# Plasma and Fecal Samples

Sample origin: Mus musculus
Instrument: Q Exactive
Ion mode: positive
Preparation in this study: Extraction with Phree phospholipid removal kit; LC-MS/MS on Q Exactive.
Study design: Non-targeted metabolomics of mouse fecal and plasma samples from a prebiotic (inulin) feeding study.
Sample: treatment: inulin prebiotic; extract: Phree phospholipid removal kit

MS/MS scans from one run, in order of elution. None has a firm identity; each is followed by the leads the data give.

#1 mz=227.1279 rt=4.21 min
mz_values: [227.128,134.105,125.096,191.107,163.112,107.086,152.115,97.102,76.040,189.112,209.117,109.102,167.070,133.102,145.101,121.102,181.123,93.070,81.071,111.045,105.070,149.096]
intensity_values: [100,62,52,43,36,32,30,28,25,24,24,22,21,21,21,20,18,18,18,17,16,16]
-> Ion C12H19O4+, likely [M+H]+ of C12H18O4; structure open.
Peak assignments: 81.071 = C6H9+ (loss of C6H10O4) | 93.070 = C7H9+ (loss of C5H10O4) | 97.102 = C7H13+ (loss of C5H6O4) | 105.070 = C8H9+ (loss of C4H10O4) | 107.086 = C8H11+ (loss of C4H8O4) | 109.102 = C8H13+ (loss of C4H6O4) | 111.045 = C6H7O2+ (loss of C6H12O2) | 121.102 = C9H13+ (loss of C3H6O4) | 125.096 = C8H13O+ (loss of C4H6O3) | 133.102 = C10H13+ (loss of C2H6O4) | 145.101 = C11H13+ (loss of CH6O4) | 149.096 = C10H13O+ (loss of C2H6O3) | 163.112 = C11H15O+ (loss of CH2O2 + H2O) | 167.070 = C9H11O3+ (loss of C3H8O) | 181.123 = C11H17O2+ (loss of CH2O2) | 189.112 = C9H17O4+ (loss of C3H2) | 191.107 = C12H15O2+ (loss of 2 H2O) | 209.117 = C12H17O3+ (loss of H2O) | 227.128 = C12H19O4+ (precursor)

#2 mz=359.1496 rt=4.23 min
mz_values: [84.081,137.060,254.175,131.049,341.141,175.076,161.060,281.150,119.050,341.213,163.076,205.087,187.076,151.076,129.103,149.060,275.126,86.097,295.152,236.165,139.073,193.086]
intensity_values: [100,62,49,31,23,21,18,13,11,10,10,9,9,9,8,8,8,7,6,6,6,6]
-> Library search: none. No formula scored well. Neutral losses: H2O to 341.141. Low-mass fragments fit 129.103 C6H13N2O+, 86.097 C5H12N+, 84.081 C5H10N+. Commonly read as 84.081 (lysine or pipecolate immonium), though other structures fit.

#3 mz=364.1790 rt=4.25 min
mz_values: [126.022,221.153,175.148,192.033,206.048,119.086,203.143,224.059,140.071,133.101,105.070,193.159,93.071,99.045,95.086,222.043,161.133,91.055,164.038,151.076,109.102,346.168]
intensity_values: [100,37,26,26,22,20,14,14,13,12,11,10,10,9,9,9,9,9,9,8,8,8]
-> Tentative composition C16H30NO6S+. Another ion of the same compound would help confirm this.
Peak assignments: 91.055 = C7H7+ | 93.071 = C7H9+ | 95.086 = C7H11+ | 99.045 = C5H7O2+ | 105.070 = C8H9+ | 109.102 = C8H13+ | 119.086 = C9H11+ | 126.022 = C2H8NO3S+ | 133.101 = C10H13+ | 140.071 = C7H10NO2+ | 151.076 = C9H11O2+ | 161.133 = C12H17+ | 164.038 = C5H10NO3S+ | 175.148 = C13H19+ (loss of C3H11NO6S) | 192.033 = C6H10NO4S+ (loss of C10H20O2) | 193.159 = C13H21O+ (loss of C3H9NO5S) | 203.143 = C14H19O+ (loss of C2H11NO5S) | 206.048 = C7H12NO4S+ (loss of C9H18O2) | 221.153 = C14H21O2+ (loss of C2H9NO4S) | 222.043 = C7H12NO5S+ (loss of C9H18O) | 224.059 = C7H14NO5S+ (loss of C9H16O) | 346.168 = C16H28NO5S+ (loss of H2O)

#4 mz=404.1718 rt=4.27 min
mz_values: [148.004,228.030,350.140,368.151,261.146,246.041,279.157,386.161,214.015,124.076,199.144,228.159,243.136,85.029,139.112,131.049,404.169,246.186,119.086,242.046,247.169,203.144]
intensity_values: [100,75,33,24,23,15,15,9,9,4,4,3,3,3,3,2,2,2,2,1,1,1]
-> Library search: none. No formula scored well. Neutral losses: 2 H2O to 368.151, 3 H2O to 350.140.

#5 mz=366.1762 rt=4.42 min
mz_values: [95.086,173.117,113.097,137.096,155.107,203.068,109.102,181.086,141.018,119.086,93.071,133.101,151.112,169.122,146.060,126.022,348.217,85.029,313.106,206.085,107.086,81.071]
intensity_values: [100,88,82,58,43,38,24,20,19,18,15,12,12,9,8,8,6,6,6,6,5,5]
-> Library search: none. Tentative formulas, best first: C15H28NO9+ (score 0.84, explains 83%). Top candidate: [M+NH4]+ of C15H24O9. If C15H28NO9+: peaks explained: 181.086 C10H13O3+, 173.117 C9H17O3+, 169.122 C10H17O2+, 155.107 C9H15O2+, 151.112 C10H15O+, 141.018 C6H5O4+, 137.096 C9H13O+, 133.101 C10H13+, 119.086 C9H11+, 113.097 C7H13O+, 109.102 C8H13+, 107.086 C8H11+, 95.086 C7H11+, 93.071 C7H9+, 85.029 C4H5O2+, 81.071 C6H9+.

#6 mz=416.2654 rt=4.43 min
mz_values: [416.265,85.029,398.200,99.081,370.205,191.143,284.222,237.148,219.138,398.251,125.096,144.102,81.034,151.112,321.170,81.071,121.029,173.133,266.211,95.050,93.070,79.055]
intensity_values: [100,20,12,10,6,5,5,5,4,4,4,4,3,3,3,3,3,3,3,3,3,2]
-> Ion C21H38NO7+, likely [M+H]+ of C21H37NO7; structure open. This scan alone may not settle the call.
Peak assignments: 79.055 = C6H7+ | 81.034 = C5H5O+ | 81.071 = C6H9+ | 85.029 = C4H5O2+ | 93.070 = C7H9+ | 95.050 = C6H7O+ | 99.081 = C6H11O+ | 121.029 = C7H5O2+ | 125.096 = C8H13O+ | 144.102 = C7H14NO2+ | 151.112 = C10H15O+ | 173.133 = C13H17+ | 191.143 = C13H19O+ | 219.138 = C14H19O2+ (loss of C7H19NO5) | 237.148 = C14H21O3+ (loss of C7H17NO4) | 266.211 = C16H28NO2+ (loss of C5H10O5) | 284.222 = C16H30NO3+ (loss of C5H8O4) | 321.170 = C18H25O5+ (loss of C3H13NO2) | 416.265 = C21H38NO7+ (precursor)

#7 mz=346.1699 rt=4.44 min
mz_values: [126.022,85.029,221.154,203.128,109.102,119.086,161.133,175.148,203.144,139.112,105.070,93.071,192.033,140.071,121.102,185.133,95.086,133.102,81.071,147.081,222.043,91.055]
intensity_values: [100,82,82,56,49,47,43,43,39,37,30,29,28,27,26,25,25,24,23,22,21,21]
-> Tentatively the lipid FA 14:3;O amide of taurine (C16H27NO5S, [M+H]+).
Peak assignments: 81.071 = C6H9+ | 85.029 = C4H5O2+ | 91.055 = C7H7+ | 93.071 = C7H9+ | 95.086 = C7H11+ | 105.070 = C8H9+ | 109.102 = C8H13+ | 119.086 = C9H11+ | 121.102 = C9H13+ | 126.022 = C2H8NO3S+ | 133.102 = C10H13+ | 139.112 = C9H15O+ | 140.071 = C7H10NO2+ | 147.081 = C10H11O+ (loss of C6H17NO4S) | 161.133 = C12H17+ (loss of C4H11NO5S) | 175.148 = C13H19+ (loss of C3H9NO5S) | 185.133 = C14H17+ (loss of C2H11NO5S) | 192.033 = C6H10NO4S+ (loss of C10H18O) | 203.128 = C10H19O4+ (loss of C6H9NOS) | 203.144 = C14H19O+ (loss of C2H9NO4S) | 221.154 = C14H21O2+ (loss of C2H7NO3S) | 222.043 = C7H12NO5S+ (loss of C9H16)

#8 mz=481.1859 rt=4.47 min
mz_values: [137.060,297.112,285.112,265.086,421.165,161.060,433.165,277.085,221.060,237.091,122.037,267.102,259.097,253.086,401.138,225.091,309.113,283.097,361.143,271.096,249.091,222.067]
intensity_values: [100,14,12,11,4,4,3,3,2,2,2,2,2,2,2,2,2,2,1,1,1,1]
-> Tentative composition C27H29O8+.
Peak assignments: 137.060 = C8H9O2+ | 265.086 = C17H13O3+ | 285.112 = C17H17O4+ (loss of C10H12O4) | 297.112 = C18H17O4+ (loss of C9H12O4)

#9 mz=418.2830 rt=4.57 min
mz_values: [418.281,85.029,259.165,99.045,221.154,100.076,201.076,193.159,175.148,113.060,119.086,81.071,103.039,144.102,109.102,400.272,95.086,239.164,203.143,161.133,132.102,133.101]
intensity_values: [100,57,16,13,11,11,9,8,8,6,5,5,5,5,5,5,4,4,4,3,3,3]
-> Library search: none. Tentative formulas, best first: C20H41N3O4P+ (score 0.31, explains 100%). Low-mass fragments fit 161.133 C12H17+, 133.101 C10H13+, 119.086 C9H11+, 113.060 C6H9O2+, 109.102 C8H13+, 103.039 C4H7O3+, 100.076 C5H10NO+, 99.045 C5H7O2+, 95.086 C7H11+, 85.029 C4H5O2+, 81.071 C6H9+.

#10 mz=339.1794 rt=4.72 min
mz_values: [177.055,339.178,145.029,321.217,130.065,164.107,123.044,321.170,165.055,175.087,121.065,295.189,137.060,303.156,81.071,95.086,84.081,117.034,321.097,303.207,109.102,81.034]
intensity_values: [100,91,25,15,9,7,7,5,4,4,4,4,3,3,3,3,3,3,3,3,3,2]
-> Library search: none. Tentative formulas, best first: C18H27O6+ (score 0.45, explains 62%); C12H28N4O5P+ (score 0.08, explains 79%). Low-mass fragments fit 130.065 C9H8N+, 123.044 C7H7O2+.

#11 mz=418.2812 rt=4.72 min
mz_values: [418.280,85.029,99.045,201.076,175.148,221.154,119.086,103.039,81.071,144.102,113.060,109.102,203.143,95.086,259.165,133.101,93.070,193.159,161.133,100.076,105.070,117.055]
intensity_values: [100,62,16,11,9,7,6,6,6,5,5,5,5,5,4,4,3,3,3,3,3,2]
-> Tentative composition C21H40NO7+. This scan alone may not settle the call.
Peak assignments: 81.071 = C6H9+ | 85.029 = C4H5O2+ | 93.070 = C7H9+ | 95.086 = C7H11+ | 99.045 = C5H7O2+ | 100.076 = C5H10NO+ | 103.039 = C4H7O3+ | 105.070 = C8H9+ | 109.102 = C8H13+ | 113.060 = C6H9O2+ | 119.086 = C9H11+ | 133.101 = C10H13+ | 144.102 = C7H14NO2+ | 161.133 = C12H17+ | 175.148 = C13H19+ | 193.159 = C13H21O+ | 201.076 = C9H13O5+ | 203.143 = C14H19O+ | 221.154 = C14H21O2+ (loss of C7H19NO5) | 418.280 = C21H40NO7+ (precursor)

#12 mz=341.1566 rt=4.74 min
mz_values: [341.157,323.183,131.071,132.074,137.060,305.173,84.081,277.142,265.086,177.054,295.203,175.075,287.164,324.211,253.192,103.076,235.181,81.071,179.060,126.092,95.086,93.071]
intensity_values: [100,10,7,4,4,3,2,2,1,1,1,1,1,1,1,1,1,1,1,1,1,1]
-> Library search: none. No formula scored well. Neutral losses: CH2O2 + H2O to 277.142. Low-mass fragments fit 131.071 C6H11O3+, 126.092 C7H12NO+, 103.076 C5H11O2+, 95.086 C7H11+, 93.071 C7H9+, 84.081 C5H10N+, 81.071 C6H9+. Commonly read as 84.081 (lysine or pipecolate immonium), though other structures fit.

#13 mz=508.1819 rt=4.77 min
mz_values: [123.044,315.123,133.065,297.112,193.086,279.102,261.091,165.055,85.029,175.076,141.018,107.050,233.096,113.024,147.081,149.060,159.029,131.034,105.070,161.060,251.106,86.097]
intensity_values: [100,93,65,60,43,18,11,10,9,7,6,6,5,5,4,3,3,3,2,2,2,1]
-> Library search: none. Tentative formulas, best first: C24H30NO11+ (score 0.85, explains 100%). Top candidate: [M+NH4]+ of C24H26O11. If C24H30NO11+: peaks explained: 315.123 C18H19O5+, 297.112 C18H17O4+, 279.102 C18H15O3+, 261.091 C18H13O2+, 233.096 C17H13O+, 193.086 C11H13O3+, 175.076 C11H11O2+, 165.055 C9H9O3+, 141.018 C6H5O4+, 133.065 C9H9O+, 123.044 C7H7O2+, 113.024 C5H5O3+, 107.050 C7H7O+, 85.029 C4H5O2+.

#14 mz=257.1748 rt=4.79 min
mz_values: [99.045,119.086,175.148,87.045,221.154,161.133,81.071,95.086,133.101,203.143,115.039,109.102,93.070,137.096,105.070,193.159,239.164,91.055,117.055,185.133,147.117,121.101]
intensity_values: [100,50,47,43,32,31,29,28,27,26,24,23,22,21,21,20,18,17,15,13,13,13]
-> Composition C14H25O4+; not identified further. This scan alone may not settle the call.
Peak assignments: 81.071 = C6H9+ (loss of C8H16O4) | 87.045 = C4H7O2+ (loss of C10H18O2) | 91.055 = C7H7+ (loss of C7H18O4) | 93.070 = C7H9+ (loss of C7H16O4) | 95.086 = C7H11+ (loss of C7H14O4) | 99.045 = C5H7O2+ (loss of C9H18O2) | 105.070 = C8H9+ (loss of C6H16O4) | 109.102 = C8H13+ (loss of C6H12O4) | 115.039 = C5H7O3+ (loss of C9H18O) | 117.055 = C5H9O3+ (loss of C9H16O) | 119.086 = C9H11+ (loss of C5H14O4) | 121.101 = C9H13+ (loss of C5H12O4) | 133.101 = C10H13+ (loss of C4H12O4) | 137.096 = C9H13O+ (loss of C5H12O3) | 147.117 = C11H15+ (loss of C3H10O4) | 161.133 = C12H17+ (loss of C2H8O4) | 175.148 = C13H19+ (loss of CH6O4) | 185.133 = C14H17+ (loss of H8O4) | 193.159 = C13H21O+ (loss of CH2O2 + H2O) | 203.143 = C14H19O+ (loss of 3 H2O) | 221.154 = C14H21O2+ (loss of 2 H2O) | 239.164 = C14H23O3+ (loss of H2O)

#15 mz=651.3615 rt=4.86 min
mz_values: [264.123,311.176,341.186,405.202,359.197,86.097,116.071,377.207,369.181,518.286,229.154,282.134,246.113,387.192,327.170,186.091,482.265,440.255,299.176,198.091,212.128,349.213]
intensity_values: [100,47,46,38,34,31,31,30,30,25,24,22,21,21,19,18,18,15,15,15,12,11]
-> Ion C32H51N4O10+, likely [M+H]+ of C32H50N4O10; structure open. Likely class: Carboxylic acids and derivatives.
Peak assignments: 86.097 = C5H12N+ | 116.071 = C5H10NO2+ | 186.091 = C12H12NO+ | 198.091 = C13H12NO+ | 212.128 = C11H18NO3+ | 229.154 = C11H21N2O3+ | 246.113 = C14H16NO3+ | 264.123 = C14H18NO4+ | 282.134 = C14H20NO5+ | 299.176 = C18H23N2O2+ | 311.176 = C19H23N2O2+ | 327.170 = C19H23N2O3+ | 341.186 = C20H25N2O3+ | 349.213 = C19H29N2O4+ | 359.197 = C20H27N2O4+ | 369.181 = C21H25N2O4+ | 377.207 = C20H29N2O5+ | 387.192 = C21H27N2O5+ | 405.202 = C21H29N2O6+ | 440.255 = C25H34N3O4+ | 518.286 = C27H40N3O7+ (loss of C5H11NO3)

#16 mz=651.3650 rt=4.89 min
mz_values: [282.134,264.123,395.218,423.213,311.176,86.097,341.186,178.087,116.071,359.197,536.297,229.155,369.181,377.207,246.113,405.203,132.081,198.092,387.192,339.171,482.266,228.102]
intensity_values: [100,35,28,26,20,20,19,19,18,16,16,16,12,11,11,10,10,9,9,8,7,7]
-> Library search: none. No formula scored well. Low-mass fragments fit 132.081 C9H10N+, 116.071 C5H10NO2+, 86.097 C5H12N+. Commonly read as 86.097 (leucine or isoleucine immonium), though other structures fit.

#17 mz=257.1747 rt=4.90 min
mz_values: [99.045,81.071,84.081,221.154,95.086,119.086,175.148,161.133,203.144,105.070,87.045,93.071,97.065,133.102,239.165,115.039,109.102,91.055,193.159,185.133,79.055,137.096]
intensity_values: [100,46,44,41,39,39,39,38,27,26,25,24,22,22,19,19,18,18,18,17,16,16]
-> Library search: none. No formula scored well. Neutral losses: H2O to 239.165, 2 H2O to 221.154, 3 H2O to 203.144, CH2O2 + H2O to 193.159. Low-mass fragments fit 137.096 C9H13O+, 115.039 C5H7O3+, 109.102 C8H13+, 99.045 C5H7O2+, 97.065 C6H9O+, 95.086 C7H11+, 93.071 C7H9+, 87.045 C4H7O2+, 84.081 C5H10N+, 81.071 C6H9+, 79.055 C6H7+. Commonly read as 84.081 (lysine or pipecolate immonium), though other structures fit.

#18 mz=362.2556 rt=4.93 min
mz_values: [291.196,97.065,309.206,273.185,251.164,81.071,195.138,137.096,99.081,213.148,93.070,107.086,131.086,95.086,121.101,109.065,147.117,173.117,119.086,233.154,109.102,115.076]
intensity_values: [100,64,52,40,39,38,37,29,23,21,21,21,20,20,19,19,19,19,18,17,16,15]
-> Tentatively delta14-9-PhytoF, CCC(O)C=CC(O)C1CC(O)C(CCCCCCCC(=O)O)O1 or a related isomer (C18H32O6, [M+NH4]+).
Ranked candidates for C18H32O6 [M+NH4]+: delta10-13-PhytoF, CCC1OC(C(O)C=CC(O)CCCCCCCC(=O)O)CC1O, p=0.06 | delta14-10-PhytoF, CCC(O)C=CC1OC(C(O)CCCCCCCC(=O)O)CC1O, p=0.06 | delta14-9-PhytoF, CCC(O)C=CC(O)C1CC(O)C(CCCCCCCC(=O)O)O1, p=0.05 | FA 18:2+4O, CCC(O)C1CC(O)C(C=CC(O)CCCCCCCC(=O)O)O1, p=0.04 | not listed, p=0.79
Peak assignments: 81.071 = C6H9+ | 93.070 = C7H9+ | 95.086 = C7H11+ | 97.065 = C6H9O+ | 99.081 = C6H11O+ | 107.086 = C8H11+ | 109.065 = C7H9O+ | 109.102 = C8H13+ | 115.076 = C6H11O2+ | 119.086 = C9H11+ | 121.101 = C9H13+ | 131.086 = C10H11+ | 137.096 = C9H13O+ | 147.117 = C11H15+ | 173.117 = C9H17O3+ (loss of C9H19NO3) | 195.138 = C12H19O2+ (loss of C6H17NO4) | 213.148 = C12H21O3+ (loss of C6H15NO3) | 233.154 = C15H21O2+ (loss of C3H15NO4) | 251.164 = C15H23O3+ (loss of C3H13NO3) | 273.185 = C18H25O2+ (loss of H11NO4) | 291.196 = C18H27O3+ (loss of H9NO3) | 309.206 = C18H29O4+ (loss of 2 H2O + NH3)

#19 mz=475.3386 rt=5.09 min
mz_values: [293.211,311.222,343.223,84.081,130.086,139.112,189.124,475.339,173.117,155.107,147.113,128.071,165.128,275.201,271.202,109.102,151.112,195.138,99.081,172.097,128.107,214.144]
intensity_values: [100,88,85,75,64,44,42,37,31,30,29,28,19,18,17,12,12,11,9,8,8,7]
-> Tentative composition C24H47N2O7+.
Peak assignments: 84.081 = C5H10N+ | 99.081 = C6H11O+ | 109.102 = C8H13+ | 128.071 = C6H10NO2+ | 128.107 = C7H14NO+ | 130.086 = C6H12NO2+ | 139.112 = C9H15O+ | 147.113 = C6H15N2O2+ | 151.112 = C10H15O+ | 155.107 = C9H15O2+ | 165.128 = C11H17O+ | 172.097 = C8H14NO3+ | 173.117 = C9H17O3+ | 189.124 = C8H17N2O3+ | 195.138 = C12H19O2+ | 214.144 = C11H20NO3+ | 271.202 = C14H27N2O3+ | 311.222 = C18H31O4+ (loss of C6H16N2O3) | 343.223 = C17H31N2O5+ (loss of C7H16O2) | 475.339 = C24H47N2O7+ (precursor)

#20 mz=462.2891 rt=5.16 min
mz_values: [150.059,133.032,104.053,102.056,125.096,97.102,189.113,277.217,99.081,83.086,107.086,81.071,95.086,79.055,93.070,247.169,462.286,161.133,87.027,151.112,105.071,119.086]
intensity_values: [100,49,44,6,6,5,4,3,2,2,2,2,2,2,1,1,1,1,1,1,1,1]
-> Tentative composition C23H44NO6S+.
Peak assignments: 97.102 = C7H13+ | 102.056 = C4H8NO2+ | 104.053 = C4H10NS+ | 125.096 = C8H13O+ | 133.032 = C5H9O2S+ | 150.059 = C5H12NO2S+ | 189.113 = C9H17O4+ | 462.286 = C23H44NO6S+ (precursor)

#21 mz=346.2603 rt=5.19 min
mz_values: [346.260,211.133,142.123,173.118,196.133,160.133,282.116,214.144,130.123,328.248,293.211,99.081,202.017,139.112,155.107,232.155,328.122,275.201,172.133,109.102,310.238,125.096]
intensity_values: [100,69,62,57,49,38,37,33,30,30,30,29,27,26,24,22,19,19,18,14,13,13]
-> Ion C18H36NO5+, likely [M+H]+ of C18H35NO5; structure open.
Peak assignments: 99.081 = C6H11O+ | 109.102 = C8H13+ | 125.096 = C8H13O+ | 130.123 = C7H16NO+ | 139.112 = C9H15O+ | 142.123 = C8H16NO+ | 155.107 = C9H15O2+ (loss of C9H21NO3) | 160.133 = C8H18NO2+ (loss of C10H18O3) | 172.133 = C9H18NO2+ (loss of C9H18O3) | 173.118 = C9H17O3+ (loss of C9H19NO2) | 214.144 = C11H20NO3+ (loss of C7H16O2) | 232.155 = C11H22NO4+ (loss of C7H14O) | 275.201 = C18H27O2+ (loss of H9NO3) | 293.211 = C18H29O3+ (loss of 2 H2O + NH3) | 310.238 = C18H32NO3+ (loss of 2 H2O) | 328.248 = C18H34NO4+ (loss of H2O) | 346.260 = C18H36NO5+ (precursor)

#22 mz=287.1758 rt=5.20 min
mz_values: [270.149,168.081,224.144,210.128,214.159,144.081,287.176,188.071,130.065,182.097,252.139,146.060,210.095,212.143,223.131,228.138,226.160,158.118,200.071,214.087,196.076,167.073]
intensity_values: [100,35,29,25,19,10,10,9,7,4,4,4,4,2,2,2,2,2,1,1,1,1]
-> [M+H]+ of C17H22N2O2, probably CCCCCC1NC(C(=O)O)Cc2c1[nH]c1ccccc21. Likely class: Harmala alkaloids.
Ranked candidates for C17H22N2O2 [M+H]+: CCCCCC1NC(C(=O)O)Cc2c1[nH]c1ccccc21, p=0.71 | not listed, p=0.29
Peak assignments: 130.065 = C9H8N+ indolylmethyl (quinolinium) | 144.081 = C10H10N+ (loss of C7H13NO2) | 168.081 = C12H10N+ (loss of C5H13NO2) | 182.097 = C13H12N+ (loss of C4H11NO2) | 188.071 = C11H10NO2+ (loss of C6H13N) | 210.128 = C15H16N+ (loss of C2H7NO2) | 214.159 = C15H20N+ (loss of C2H3NO2) | 224.144 = C16H18N+ (loss of CH5NO2) | 270.149 = C17H20NO2+ (loss of NH3) | 287.176 = C17H23N2O2+ (precursor)
